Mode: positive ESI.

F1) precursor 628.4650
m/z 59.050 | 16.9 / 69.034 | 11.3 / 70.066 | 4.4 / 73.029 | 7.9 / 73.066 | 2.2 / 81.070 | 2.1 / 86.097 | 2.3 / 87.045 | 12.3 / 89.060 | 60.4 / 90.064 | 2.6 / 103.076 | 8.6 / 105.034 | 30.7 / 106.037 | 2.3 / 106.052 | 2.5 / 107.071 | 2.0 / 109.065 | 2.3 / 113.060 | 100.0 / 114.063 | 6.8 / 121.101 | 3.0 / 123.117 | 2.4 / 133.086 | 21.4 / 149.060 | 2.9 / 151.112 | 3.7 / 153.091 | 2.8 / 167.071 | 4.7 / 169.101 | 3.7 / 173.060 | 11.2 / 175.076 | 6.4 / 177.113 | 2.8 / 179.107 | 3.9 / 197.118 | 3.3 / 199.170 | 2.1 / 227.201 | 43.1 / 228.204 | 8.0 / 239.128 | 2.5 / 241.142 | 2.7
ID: Small ions: 113.060 C6H9O2+, 103.076 C5H11O2+, 89.060 C4H9O2+, 87.045 C4H7O2+, 73.029 C3H5O2+, 69.034 C4H5O+, 59.050 C3H7O+. Often a marker: 89.060 (polyethylene glycol unit); isomers are possible. RT = 1082 s

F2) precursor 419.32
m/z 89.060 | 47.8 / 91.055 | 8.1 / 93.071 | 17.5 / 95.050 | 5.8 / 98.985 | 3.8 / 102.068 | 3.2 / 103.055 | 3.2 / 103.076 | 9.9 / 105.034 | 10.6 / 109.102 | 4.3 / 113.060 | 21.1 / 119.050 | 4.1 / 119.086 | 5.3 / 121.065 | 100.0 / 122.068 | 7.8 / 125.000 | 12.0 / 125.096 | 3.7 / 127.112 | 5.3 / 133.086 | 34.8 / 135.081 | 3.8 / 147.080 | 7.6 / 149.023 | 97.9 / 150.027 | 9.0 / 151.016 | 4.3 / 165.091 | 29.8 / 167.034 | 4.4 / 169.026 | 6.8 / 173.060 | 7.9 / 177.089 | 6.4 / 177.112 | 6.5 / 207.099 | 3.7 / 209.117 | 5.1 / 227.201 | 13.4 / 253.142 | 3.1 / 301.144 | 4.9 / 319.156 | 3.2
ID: Small ions: 127.112 C8H15O+, 121.065 C8H9O+, 119.086 C9H11+, 113.060 C6H9O2+, 103.076 C5H11O2+, 95.050 C6H7O+, 93.071 C7H9+, 91.055 C7H7+, 89.060 C4H9O2+. Often a marker: 89.060 (polyethylene glycol unit); isomers are possible. RT = 1084 s

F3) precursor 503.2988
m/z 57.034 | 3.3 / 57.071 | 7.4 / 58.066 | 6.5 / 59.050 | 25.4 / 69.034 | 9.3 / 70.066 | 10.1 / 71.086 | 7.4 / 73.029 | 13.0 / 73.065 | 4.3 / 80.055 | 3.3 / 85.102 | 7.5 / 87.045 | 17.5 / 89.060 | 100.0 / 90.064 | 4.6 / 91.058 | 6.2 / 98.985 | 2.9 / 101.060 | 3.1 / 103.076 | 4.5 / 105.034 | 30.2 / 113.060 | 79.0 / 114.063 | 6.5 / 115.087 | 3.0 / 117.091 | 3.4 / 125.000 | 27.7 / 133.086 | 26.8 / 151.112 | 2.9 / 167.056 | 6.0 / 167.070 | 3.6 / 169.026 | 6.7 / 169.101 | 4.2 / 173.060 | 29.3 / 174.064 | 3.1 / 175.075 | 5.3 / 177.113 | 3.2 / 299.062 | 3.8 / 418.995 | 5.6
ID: Small ions: 113.060 C6H9O2+, 89.060 C4H9O2+, 87.045 C4H7O2+, 85.102 C6H13+, 73.029 C3H5O2+, 71.086 C5H11+, 70.066 C4H8N+, 69.034 C4H5O+, 59.050 C3H7O+. Often a marker: 89.060 (polyethylene glycol unit); isomers are possible. RT = 1086 s

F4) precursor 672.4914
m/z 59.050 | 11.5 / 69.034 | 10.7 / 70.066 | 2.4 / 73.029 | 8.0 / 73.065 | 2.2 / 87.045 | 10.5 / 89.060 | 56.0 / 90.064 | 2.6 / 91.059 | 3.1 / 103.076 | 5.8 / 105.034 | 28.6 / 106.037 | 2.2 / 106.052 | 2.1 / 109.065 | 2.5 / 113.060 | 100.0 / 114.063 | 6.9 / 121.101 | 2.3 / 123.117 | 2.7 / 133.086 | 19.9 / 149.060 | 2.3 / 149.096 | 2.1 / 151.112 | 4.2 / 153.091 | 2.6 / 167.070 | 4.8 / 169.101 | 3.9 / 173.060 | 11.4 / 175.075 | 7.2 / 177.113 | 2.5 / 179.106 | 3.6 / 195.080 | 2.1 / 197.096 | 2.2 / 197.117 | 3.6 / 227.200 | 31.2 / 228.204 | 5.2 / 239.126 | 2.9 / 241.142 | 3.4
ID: Small ions: 113.060 C6H9O2+, 103.076 C5H11O2+, 89.060 C4H9O2+, 87.045 C4H7O2+, 73.029 C3H5O2+, 69.034 C4H5O+, 59.050 C3H7O+. Often a marker: 89.060 (polyethylene glycol unit); isomers are possible. RT = 1086 s

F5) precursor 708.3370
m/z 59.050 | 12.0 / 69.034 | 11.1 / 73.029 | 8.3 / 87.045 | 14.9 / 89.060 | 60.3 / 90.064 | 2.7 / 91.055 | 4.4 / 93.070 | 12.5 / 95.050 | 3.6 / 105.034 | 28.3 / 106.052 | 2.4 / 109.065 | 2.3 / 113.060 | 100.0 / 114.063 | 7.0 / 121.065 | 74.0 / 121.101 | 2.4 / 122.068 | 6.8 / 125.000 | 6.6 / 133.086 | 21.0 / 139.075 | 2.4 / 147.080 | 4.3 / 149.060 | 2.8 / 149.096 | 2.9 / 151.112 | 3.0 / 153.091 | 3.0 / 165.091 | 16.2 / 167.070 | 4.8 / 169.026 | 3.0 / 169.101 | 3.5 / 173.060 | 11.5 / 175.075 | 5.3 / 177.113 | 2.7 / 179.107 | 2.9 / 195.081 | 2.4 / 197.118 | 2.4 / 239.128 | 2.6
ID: Small ions: 121.065 C8H9O+, 113.060 C6H9O2+, 93.070 C7H9+, 89.060 C4H9O2+, 87.045 C4H7O2+, 73.029 C3H5O2+, 69.034 C4H5O+, 59.050 C3H7O+. Often a marker: 89.060 (polyethylene glycol unit); isomers are possible. RT = 1087 s

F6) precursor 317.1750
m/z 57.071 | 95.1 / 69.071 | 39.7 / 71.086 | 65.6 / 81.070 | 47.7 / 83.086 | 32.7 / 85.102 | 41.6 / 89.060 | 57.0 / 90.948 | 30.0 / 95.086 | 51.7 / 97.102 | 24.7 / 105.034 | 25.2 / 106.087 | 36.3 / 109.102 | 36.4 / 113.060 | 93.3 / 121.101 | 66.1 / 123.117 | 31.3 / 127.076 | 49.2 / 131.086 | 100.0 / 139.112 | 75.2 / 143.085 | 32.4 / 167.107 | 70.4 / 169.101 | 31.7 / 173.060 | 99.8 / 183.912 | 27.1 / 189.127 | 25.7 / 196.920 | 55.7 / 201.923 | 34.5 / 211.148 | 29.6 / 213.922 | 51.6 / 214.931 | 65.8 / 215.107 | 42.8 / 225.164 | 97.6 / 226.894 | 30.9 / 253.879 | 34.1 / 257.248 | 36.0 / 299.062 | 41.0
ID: Small ions: 131.086 C10H11+, 127.076 C7H11O2+, 123.117 C9H15+, 121.101 C9H13+, 113.060 C6H9O2+, 109.102 C8H13+, 106.087 C4H12NO2+, 97.102 C7H13+, 95.086 C7H11+, 89.060 C4H9O2+, 85.102 C6H13+, 83.086 C6H11+, 81.070 C6H9+, 71.086 C5H11+, 69.071 C5H9+. Often a marker: 89.060 (polyethylene glycol unit); isomers are possible. RT = 1088 s

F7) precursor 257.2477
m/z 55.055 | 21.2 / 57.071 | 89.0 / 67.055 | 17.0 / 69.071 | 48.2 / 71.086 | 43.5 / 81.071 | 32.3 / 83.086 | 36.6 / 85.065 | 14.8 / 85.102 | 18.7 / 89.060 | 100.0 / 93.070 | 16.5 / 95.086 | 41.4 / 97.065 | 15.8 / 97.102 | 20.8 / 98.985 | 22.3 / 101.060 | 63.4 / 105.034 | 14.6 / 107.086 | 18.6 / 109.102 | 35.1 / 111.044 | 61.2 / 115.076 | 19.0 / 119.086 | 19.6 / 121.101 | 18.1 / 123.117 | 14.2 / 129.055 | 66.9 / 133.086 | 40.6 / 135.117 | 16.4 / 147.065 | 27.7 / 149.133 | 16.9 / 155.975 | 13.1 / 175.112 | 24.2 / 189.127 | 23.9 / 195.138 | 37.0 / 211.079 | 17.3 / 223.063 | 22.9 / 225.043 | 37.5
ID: Small ions: 115.076 C6H11O2+, 101.060 C5H9O2+, 97.102 C7H13+, 89.060 C4H9O2+, 85.102 C6H13+, 85.065 C5H9O+, 83.086 C6H11+, 71.086 C5H11+, 69.071 C5H9+. Often a marker: 89.060 (polyethylene glycol unit); isomers are possible. RT = 1088 s

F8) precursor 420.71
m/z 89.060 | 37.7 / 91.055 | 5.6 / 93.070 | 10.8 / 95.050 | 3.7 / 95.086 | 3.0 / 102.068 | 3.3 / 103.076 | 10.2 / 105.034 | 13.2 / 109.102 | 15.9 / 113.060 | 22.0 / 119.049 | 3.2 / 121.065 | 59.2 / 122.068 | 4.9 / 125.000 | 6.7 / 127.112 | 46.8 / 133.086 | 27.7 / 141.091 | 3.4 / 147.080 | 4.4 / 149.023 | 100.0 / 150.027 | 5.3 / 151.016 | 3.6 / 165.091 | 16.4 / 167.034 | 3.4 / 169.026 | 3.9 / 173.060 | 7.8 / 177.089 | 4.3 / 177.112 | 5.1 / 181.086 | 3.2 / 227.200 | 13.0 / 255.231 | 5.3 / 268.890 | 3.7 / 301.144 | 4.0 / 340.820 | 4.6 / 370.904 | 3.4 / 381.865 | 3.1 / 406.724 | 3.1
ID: Small ions: 127.112 C8H15O+, 121.065 C8H9O+, 113.060 C6H9O2+, 109.102 C8H13+, 103.076 C5H11O2+, 93.070 C7H9+, 91.055 C7H7+, 89.060 C4H9O2+. Often a marker: 89.060 (polyethylene glycol unit); isomers are possible. RT = 1088 s

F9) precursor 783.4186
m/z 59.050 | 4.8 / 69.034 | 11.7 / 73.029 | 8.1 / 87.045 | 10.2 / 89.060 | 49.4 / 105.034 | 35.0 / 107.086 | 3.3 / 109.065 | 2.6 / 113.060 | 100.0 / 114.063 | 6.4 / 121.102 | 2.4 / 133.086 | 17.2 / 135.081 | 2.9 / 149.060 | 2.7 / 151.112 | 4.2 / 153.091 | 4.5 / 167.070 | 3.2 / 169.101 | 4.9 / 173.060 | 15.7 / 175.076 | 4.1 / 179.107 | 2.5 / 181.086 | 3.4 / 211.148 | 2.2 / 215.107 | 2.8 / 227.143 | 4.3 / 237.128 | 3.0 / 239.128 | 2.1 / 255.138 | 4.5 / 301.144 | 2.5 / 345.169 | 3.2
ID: Small ions: 113.060 C6H9O2+, 89.060 C4H9O2+, 87.045 C4H7O2+, 73.029 C3H5O2+, 69.034 C4H5O+. Often a marker: 89.060 (polyethylene glycol unit); isomers are possible. RT = 1089 s

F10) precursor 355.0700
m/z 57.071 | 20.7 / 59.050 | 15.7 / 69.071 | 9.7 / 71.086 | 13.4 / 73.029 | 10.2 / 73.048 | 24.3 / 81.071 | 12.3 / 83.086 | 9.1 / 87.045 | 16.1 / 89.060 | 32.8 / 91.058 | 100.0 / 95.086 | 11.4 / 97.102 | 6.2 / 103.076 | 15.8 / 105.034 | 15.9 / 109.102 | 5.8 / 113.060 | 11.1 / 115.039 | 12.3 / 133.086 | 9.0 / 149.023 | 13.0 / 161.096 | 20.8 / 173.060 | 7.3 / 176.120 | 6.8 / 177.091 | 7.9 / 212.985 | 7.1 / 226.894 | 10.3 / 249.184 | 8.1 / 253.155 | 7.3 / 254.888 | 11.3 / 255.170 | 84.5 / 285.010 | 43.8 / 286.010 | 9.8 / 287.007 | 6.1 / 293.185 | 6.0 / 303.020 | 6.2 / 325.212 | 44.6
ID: Small ions: 115.039 C5H7O3+, 113.060 C6H9O2+, 109.102 C8H13+, 103.076 C5H11O2+, 97.102 C7H13+, 95.086 C7H11+, 89.060 C4H9O2+, 87.045 C4H7O2+, 83.086 C6H11+, 81.071 C6H9+, 73.029 C3H5O2+, 71.086 C5H11+, 69.071 C5H9+. Often a marker: 89.060 (polyethylene glycol unit); isomers are possible. RT = 1092 s

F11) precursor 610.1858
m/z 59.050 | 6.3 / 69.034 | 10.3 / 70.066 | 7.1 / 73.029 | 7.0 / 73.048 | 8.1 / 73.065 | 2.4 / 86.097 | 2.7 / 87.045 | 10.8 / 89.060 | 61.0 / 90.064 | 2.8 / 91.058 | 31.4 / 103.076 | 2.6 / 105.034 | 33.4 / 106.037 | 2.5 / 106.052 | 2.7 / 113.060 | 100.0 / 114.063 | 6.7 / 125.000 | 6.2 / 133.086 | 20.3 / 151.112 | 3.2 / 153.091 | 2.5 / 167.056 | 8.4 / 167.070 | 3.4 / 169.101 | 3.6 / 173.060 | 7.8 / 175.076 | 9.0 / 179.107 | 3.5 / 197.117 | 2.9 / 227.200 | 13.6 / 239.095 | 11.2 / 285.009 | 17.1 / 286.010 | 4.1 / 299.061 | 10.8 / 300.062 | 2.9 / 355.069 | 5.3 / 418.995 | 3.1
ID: Small ions: 113.060 C6H9O2+, 89.060 C4H9O2+, 87.045 C4H7O2+, 73.029 C3H5O2+, 70.066 C4H8N+, 69.034 C4H5O+, 59.050 C3H7O+. Often a marker: 89.060 (polyethylene glycol unit); isomers are possible. RT = 1092 s

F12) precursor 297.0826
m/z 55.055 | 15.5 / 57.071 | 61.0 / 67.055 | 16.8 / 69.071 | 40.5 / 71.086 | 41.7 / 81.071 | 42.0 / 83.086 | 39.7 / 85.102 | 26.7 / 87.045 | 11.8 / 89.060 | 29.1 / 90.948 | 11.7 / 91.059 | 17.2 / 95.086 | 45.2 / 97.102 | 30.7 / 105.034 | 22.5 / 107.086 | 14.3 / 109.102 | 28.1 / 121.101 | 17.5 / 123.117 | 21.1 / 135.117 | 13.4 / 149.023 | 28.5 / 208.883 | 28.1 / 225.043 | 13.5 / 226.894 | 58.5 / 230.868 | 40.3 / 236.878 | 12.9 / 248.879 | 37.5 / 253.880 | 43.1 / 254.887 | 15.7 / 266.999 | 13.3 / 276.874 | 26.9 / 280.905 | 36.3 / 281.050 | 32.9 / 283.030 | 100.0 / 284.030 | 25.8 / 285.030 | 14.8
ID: Small ions: 95.086 C7H11+, 89.060 C4H9O2+, 87.045 C4H7O2+, 85.102 C6H13+, 83.086 C6H11+, 81.071 C6H9+, 71.086 C5H11+, 69.071 C5H9+, 67.055 C5H7+. Often a marker: 89.060 (polyethylene glycol unit); isomers are possible. RT = 1092 s

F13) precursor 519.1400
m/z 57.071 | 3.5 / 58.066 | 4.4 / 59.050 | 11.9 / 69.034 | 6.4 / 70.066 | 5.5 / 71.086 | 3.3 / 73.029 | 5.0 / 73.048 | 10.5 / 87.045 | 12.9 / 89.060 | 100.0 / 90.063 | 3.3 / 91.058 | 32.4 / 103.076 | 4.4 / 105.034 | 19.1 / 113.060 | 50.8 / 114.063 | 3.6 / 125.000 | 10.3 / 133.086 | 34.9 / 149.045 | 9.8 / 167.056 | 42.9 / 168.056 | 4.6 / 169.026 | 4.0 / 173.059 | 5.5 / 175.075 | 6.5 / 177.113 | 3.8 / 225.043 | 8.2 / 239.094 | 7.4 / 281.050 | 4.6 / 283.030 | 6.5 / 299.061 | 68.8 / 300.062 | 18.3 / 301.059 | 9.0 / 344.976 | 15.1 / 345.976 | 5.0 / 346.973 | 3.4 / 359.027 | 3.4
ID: Reads as metal adduct ion. RT = 1094 s

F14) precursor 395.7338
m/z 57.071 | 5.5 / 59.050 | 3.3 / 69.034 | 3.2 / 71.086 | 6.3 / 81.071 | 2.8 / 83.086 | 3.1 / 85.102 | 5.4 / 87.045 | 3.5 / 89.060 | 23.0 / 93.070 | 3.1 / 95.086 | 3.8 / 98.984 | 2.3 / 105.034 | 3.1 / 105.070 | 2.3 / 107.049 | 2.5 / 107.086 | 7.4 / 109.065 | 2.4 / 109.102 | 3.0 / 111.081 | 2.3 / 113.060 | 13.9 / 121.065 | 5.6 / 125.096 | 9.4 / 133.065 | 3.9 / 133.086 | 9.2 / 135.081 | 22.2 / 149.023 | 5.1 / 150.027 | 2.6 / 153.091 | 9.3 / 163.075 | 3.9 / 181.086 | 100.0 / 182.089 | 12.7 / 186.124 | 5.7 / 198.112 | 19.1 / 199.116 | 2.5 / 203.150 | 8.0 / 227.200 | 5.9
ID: Small ions: 125.096 C8H13O+, 121.065 C8H9O+, 113.060 C6H9O2+, 107.086 C8H11+, 89.060 C4H9O2+, 85.102 C6H13+, 71.086 C5H11+. Often a marker: 89.060 (polyethylene glycol unit); isomers are possible. RT = 1094 s

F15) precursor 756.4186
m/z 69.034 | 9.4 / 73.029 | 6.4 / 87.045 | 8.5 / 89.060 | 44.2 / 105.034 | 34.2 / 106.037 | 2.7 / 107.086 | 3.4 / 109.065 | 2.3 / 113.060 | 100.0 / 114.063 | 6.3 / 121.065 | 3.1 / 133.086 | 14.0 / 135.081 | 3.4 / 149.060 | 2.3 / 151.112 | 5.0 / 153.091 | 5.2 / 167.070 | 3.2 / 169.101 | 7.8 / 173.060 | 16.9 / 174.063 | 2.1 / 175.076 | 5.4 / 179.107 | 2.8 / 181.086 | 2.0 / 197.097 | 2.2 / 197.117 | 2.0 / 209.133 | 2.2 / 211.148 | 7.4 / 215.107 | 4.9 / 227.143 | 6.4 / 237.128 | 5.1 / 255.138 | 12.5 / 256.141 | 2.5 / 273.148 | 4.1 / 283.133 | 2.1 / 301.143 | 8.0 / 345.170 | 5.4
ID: Small ions: 113.060 C6H9O2+, 89.060 C4H9O2+, 87.045 C4H7O2+, 73.029 C3H5O2+, 69.034 C4H5O+. Often a marker: 89.060 (polyethylene glycol unit); isomers are possible. RT = 1094 s

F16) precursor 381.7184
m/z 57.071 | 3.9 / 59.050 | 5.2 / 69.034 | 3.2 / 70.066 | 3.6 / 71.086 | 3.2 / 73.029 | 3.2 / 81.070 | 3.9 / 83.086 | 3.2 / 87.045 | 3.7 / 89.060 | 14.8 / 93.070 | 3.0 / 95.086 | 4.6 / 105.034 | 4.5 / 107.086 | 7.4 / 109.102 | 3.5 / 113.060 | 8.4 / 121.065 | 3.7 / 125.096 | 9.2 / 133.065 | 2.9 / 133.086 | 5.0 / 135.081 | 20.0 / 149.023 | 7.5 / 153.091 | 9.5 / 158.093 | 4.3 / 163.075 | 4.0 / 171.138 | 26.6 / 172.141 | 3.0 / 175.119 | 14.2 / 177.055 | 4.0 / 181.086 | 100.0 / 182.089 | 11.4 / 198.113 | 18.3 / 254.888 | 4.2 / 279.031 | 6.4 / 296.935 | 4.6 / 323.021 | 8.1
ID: Small ions: 125.096 C8H13O+, 113.060 C6H9O2+, 107.086 C8H11+, 89.060 C4H9O2+, 59.050 C3H7O+. RT = 1094 s

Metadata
Organism: Theonella swinhoei
Acquired on: Q Exactive
Study design: Extracts of whole Theonella swinhoei (yellow chemotype) sponge were compared with two Entotheonella-enriched cell fractions obtained by differential centrifugation. The aim is to link the sponge's polyketides and modified peptides to the Entotheonella symbiont.
Sample: strain: yellow chemotype; material: whole sponge
Dataset: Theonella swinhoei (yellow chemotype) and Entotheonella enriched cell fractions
